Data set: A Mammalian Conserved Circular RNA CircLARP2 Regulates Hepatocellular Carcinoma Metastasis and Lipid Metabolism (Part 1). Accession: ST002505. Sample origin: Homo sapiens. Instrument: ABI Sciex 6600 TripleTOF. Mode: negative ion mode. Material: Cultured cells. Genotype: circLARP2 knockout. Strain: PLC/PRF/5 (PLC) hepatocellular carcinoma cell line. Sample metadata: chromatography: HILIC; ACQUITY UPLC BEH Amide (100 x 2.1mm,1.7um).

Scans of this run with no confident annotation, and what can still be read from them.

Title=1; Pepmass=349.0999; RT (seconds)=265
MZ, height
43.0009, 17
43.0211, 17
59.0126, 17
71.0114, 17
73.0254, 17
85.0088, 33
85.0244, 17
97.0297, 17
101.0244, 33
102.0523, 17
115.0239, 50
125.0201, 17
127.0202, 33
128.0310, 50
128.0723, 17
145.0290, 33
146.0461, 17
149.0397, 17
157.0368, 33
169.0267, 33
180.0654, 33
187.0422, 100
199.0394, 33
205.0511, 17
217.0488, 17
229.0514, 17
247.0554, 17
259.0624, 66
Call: Low-mass fragments fit 128.0723 C6H10NO2-, 101.0244 C4H5O3-, 59.0126 C2H3O2-.

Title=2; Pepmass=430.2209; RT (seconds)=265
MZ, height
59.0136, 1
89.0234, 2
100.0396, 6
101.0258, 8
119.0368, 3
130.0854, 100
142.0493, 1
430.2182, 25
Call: Formula candidates: C24H32NO6-, score 0.36.

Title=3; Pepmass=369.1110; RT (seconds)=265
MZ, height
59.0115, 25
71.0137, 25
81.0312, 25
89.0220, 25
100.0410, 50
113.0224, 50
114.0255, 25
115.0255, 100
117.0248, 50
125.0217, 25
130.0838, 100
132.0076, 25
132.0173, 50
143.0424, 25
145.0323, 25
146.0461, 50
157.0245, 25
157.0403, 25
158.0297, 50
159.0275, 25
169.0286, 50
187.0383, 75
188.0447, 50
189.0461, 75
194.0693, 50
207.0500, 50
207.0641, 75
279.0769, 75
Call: Mass differences fit C6H12O6 to 189.0461. Low-mass fragments fit 100.0410 C4H6NO2-, 71.0137 C3H3O2-.

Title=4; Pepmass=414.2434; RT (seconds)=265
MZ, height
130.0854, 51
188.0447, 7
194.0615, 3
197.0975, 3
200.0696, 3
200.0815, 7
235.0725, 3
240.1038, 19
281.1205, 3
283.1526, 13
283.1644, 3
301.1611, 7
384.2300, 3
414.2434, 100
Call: Formula candidates: C20H36N3O4S-, score 0.22.

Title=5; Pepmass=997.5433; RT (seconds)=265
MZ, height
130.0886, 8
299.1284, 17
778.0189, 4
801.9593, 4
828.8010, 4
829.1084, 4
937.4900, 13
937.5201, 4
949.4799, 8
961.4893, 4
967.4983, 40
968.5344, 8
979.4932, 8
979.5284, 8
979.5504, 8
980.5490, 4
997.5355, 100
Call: Mass differences fit H2O to 979.5284, C2H4O2 to 937.5201.

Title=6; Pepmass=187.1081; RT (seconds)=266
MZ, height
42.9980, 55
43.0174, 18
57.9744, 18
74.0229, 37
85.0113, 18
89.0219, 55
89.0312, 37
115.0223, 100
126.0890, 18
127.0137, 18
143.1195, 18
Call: Ion formula C8H15N2O3-; adduct and structure open. A better scan would help confirm this. Some main peaks are unassigned, so the spectrum may be mixed.

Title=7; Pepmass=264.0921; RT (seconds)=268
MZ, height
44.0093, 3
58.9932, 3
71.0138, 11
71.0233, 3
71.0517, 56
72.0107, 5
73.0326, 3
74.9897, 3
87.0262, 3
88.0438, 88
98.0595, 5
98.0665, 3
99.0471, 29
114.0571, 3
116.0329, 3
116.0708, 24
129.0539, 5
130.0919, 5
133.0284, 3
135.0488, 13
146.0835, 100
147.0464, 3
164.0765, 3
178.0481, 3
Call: Mass differences fit C5H7NO3 to 135.0488. Low-mass fragments fit 116.0708 C5H10NO2-, 71.0138 C3H3O2-.

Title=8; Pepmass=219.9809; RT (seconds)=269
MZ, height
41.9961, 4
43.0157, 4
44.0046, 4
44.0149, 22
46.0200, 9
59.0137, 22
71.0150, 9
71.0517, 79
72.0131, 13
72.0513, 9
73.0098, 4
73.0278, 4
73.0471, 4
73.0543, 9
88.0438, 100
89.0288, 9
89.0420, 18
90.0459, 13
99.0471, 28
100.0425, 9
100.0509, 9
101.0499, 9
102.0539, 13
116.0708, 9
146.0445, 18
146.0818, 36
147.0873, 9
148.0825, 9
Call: No annotation. The spectrum may be mixed.
